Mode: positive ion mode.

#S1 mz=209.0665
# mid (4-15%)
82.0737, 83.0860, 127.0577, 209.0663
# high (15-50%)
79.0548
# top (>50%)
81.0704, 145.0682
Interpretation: Unknown. tR 1.0 min.

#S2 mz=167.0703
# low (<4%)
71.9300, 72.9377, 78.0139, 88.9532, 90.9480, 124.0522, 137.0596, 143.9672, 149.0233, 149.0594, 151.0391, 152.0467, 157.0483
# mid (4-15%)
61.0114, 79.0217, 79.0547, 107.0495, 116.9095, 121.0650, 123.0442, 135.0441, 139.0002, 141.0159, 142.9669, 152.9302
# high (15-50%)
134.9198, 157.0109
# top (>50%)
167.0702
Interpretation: By mass alone: 123.0442 C7H7O2+, 121.0650 C8H9O+, 107.0495 C7H7O+, 79.0547 C6H7+. tR 1.0 min.

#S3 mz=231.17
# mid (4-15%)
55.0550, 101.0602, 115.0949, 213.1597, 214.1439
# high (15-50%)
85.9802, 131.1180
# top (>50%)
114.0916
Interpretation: By mass alone: 131.1180 C6H15N2O+, 114.0916 C6H12NO+. tR 1.0 min.

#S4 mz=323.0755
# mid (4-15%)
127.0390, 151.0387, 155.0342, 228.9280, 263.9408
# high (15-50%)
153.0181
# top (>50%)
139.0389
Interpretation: By mass alone: 155.0342 C7H7O4+, 139.0389 C7H7O3+, 127.0390 C6H7O3+. tR 1.0 min.

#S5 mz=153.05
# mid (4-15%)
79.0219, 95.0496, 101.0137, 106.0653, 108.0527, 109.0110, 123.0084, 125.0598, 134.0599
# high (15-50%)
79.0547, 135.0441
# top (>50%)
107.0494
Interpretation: By mass alone: 106.0653 C7H8N+, 79.0547 C6H7+. tR 1.0 min.

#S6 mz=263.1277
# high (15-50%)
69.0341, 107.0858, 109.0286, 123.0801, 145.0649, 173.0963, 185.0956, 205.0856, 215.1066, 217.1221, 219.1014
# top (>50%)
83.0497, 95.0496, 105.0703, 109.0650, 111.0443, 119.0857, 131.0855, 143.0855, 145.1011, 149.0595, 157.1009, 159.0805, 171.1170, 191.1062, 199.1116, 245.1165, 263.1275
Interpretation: By mass alone: 171.1170 C13H15+, 159.0805 C11H11O+, 145.1011 C11H13+, 143.0855 C11H11+, 131.0855 C10H11+, 119.0857 C9H11+, 111.0443 C6H7O2+, 109.0650 C7H9O+, 109.0286 C6H5O2+, 107.0858 C8H11+, 105.0703 C8H9+, 95.0496 C6H7O+, 83.0497 C5H7O+, 69.0341 C4H5O+. tR 1.1 min.

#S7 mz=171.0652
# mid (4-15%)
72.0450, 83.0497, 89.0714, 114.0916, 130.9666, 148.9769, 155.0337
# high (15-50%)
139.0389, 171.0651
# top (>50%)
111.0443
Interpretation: By mass alone: 139.0389 C7H7O3+, 111.0443 C6H7O2+, 89.0714 C3H9N2O+, 83.0497 C5H7O+. tR 1.1 min.

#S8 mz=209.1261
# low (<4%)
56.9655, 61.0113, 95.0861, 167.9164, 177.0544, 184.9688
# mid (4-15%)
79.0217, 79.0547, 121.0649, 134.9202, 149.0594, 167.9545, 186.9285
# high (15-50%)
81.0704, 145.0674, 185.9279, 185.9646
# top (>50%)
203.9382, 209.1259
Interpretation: By mass alone: 81.0704 C6H9+. tR 1.1 min.

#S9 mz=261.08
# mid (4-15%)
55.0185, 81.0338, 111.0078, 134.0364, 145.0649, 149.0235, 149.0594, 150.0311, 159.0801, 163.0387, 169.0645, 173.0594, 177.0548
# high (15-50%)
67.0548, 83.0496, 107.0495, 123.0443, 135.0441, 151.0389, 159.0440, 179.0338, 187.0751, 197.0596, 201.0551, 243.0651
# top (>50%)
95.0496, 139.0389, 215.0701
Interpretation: Reads as calcium adduct ion (CaC13H17O3+). tR 1.1 min.

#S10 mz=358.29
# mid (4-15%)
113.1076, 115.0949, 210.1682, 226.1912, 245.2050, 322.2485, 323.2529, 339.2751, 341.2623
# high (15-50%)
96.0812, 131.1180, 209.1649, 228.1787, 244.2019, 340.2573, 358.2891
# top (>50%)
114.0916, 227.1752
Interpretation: C18H37N4O3+; most likely C18H36N4O3 as [M+H]+. No structure assigned. The selected precursor is its M+1 isotope peak. tR 1.1 min.

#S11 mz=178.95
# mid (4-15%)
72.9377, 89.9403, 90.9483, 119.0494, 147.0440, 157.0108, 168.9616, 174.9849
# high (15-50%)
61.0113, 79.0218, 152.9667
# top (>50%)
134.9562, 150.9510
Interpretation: Likely inorganic or metal-containing ion. tR 1.1 min.

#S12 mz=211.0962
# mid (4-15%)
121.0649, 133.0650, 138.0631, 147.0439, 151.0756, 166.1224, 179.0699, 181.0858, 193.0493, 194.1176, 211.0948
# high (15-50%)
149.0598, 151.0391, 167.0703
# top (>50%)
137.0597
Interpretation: By mass alone: 121.0649 C8H9O+. tR 1.2 min.

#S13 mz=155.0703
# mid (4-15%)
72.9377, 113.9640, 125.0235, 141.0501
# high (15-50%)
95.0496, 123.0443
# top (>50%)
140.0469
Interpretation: By mass alone: 123.0443 C7H7O2+, 95.0496 C6H7O+. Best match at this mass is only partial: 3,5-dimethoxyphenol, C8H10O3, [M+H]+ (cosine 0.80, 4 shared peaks). tR 1.2 min.

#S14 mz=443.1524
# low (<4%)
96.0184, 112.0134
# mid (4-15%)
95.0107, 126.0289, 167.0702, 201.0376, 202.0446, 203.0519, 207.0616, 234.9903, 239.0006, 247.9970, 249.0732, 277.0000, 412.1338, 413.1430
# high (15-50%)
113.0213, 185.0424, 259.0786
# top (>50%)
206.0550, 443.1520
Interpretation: No annotation. tR 1.2 min.

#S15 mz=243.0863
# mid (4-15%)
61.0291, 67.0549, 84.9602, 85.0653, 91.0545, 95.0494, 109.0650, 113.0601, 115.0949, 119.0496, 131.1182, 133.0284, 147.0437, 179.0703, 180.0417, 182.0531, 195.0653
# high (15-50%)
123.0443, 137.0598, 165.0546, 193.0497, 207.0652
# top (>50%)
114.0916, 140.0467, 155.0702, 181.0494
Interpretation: By mass alone: 155.0702 C8H11O3+, 123.0443 C7H7O2+, 109.0650 C7H9O+, 95.0494 C6H7O+, 85.0653 C5H9O+, 67.0549 C5H7+, 61.0291 C2H5O2+. tR 1.2 min.

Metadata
Source: Euphorbiaceae
Instrument: Q-Exactive Plus
Preparation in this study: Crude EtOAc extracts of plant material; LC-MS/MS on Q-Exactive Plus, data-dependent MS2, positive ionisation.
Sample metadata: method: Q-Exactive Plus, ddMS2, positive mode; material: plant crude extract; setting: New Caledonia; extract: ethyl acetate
Project: New Caledonian Euphorbiaceae part2
